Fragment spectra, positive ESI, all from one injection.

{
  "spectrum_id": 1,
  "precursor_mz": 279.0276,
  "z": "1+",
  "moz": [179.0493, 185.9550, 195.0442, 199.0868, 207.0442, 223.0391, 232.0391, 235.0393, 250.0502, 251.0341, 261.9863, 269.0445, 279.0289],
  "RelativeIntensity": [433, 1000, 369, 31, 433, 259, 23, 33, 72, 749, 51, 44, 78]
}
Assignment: Likely formula C16H6O5 ([M+H]+, ion C16H7O5+). Confidence 0.74. Eluted at 42.9 min.
Peak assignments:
  179.0493 C13H7O+ loss of C3O4
  195.0442 C13H7O2+ loss of C3O3
  279.0289 precursor
Possible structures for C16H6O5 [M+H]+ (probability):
  naphtho[3,2-e][2]benzofuran-1,3,6,11-tetrone, O=c1oc(=O)c2c1ccc1c(=O)c3ccccc3c(=O)c12 0.05
  naphtho[2,3-f][2]benzofuran-1,3,5,10-tetrone, O=c1oc(=O)c2cc3c(=O)c4ccccc4c(=O)c3cc12 0.05
  none of these 0.90

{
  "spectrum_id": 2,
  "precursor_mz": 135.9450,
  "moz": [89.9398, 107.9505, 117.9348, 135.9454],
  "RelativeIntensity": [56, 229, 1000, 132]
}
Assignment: Reads as inorganic or metal-containing ion. Confidence 0.80. Eluted at 43.0 min.

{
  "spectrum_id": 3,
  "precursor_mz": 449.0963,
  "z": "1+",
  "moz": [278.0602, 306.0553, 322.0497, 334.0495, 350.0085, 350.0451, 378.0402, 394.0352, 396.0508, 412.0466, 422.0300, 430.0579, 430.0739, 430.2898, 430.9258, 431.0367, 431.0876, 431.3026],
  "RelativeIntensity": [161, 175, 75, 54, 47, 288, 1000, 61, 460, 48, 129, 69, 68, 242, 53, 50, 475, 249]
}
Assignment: Formula candidates: C23H17N2O8+ 0.35; C15H21N4O10S+ 0.09. Mass differences fit H2O to 431.0876. Eluted at 43.0 min.

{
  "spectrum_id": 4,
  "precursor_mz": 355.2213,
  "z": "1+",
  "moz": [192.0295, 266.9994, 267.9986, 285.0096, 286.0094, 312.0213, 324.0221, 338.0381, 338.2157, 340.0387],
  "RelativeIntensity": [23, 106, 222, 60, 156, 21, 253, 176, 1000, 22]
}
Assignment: Tentative composition C18H31N2O5+. This spectrum alone may not be enough to confirm it. Some main peaks are unassigned, so the spectrum may be mixed. Eluted at 43.3 min.

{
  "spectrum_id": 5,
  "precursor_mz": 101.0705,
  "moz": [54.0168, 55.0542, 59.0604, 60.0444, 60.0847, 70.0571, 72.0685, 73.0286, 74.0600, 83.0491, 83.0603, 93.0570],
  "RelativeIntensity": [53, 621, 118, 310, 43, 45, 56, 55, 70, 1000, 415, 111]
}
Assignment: Tentative composition C4H9N2O+. Eluted at 43.4 min.

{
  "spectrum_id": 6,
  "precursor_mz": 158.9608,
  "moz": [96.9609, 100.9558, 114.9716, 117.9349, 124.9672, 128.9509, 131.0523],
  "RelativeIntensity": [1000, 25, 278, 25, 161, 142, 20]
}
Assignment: Reads as inorganic or metal-containing ion. Confidence 0.80. Eluted at 43.5 min.

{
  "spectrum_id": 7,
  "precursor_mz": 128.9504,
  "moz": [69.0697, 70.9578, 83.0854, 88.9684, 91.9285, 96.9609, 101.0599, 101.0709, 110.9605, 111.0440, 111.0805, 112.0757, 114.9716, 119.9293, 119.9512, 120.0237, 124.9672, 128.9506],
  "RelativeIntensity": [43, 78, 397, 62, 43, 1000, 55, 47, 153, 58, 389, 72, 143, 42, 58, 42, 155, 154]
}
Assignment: Likely formula C2H2Cl2O2 ([M+H]+, ion C2H3Cl2O2+). Eluted at 43.5 min.

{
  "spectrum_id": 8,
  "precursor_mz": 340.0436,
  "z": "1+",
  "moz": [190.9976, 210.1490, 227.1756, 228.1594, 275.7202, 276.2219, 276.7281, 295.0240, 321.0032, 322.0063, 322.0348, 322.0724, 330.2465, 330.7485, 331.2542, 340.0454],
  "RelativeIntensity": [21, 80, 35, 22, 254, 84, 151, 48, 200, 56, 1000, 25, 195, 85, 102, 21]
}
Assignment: Formula candidates: C17H10NO7+ 0.33. Mass differences fit H2O to 322.0348. Eluted at 43.6 min.

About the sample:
Source given for the study: environmental samples
Mass spectrometer: LTQ Orbitrap Velos Pro
Study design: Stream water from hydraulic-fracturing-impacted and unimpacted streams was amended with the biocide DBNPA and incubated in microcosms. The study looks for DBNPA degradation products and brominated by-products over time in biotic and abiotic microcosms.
Preparation in this study: Filtered stream water, nano-HPLC on in-house C18 column (ACN/water/formic acid gradient), LTQ Orbitrap Velos Pro, positive ESI, data-dependent top 5 CID MS2.
Microcosm type: biotic
Time: day 21
Treatment: DBNPA biocide
Health: hydraulic fracturing impacted
Material: stream water
Setting: Laurel stream
Project: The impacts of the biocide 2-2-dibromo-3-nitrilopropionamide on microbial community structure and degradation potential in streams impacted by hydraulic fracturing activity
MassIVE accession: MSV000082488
